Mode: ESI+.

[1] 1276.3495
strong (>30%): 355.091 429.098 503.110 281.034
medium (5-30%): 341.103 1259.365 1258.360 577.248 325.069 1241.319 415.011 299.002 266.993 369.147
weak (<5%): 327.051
Reads as siloxane background ion. This scan alone may not settle the call. Confidence 0.93. RT = 1579 s

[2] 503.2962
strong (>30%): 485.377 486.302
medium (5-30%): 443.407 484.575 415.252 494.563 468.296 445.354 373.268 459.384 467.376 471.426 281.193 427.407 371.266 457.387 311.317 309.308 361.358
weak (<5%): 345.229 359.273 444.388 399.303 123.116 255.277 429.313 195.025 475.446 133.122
Best ion formula, uncertain: C27H44NaO7+. RT = 700 s

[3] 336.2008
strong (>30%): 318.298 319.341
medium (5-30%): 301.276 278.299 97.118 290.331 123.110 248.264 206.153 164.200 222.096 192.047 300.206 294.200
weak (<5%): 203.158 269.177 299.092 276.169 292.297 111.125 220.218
Best ion formula, uncertain: C15H30NO7+. This ion alone may not settle the call. RT = 655 s

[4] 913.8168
strong (>30%): 629.622
medium (5-30%): 657.663 685.682 607.617 630.665 573.545 [C35H73O5+] 601.566 545.557
weak (<5%): 895.888
Best ion formula, uncertain: C57H110NaO6+. Likely class: Glycerolipids. Confidence 0.90. RT = 1831 s

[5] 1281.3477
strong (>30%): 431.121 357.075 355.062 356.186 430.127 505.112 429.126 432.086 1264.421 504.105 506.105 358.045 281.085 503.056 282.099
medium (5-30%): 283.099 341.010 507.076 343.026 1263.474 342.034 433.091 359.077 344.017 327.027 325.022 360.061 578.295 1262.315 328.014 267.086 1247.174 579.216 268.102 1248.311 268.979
Reads as siloxane background ion. This scan alone may not settle the call. Confidence 0.93. RT = 1574 s

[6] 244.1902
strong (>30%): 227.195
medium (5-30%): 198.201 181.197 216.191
Best ion formula, uncertain: C13H26NO3+. This scan alone may not settle the call. Much of the strong signal is not assigned to this ion. RT = 630 s

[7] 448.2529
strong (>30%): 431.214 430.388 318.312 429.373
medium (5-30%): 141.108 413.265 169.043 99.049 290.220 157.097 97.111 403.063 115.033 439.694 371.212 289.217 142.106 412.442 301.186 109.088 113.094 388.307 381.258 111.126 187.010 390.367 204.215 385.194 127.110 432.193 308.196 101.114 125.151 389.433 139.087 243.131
By mass alone: 139.087 C7H11N2O+. RT = 776 s

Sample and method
Mass spectrometer: LTQ Velos ETD
Sample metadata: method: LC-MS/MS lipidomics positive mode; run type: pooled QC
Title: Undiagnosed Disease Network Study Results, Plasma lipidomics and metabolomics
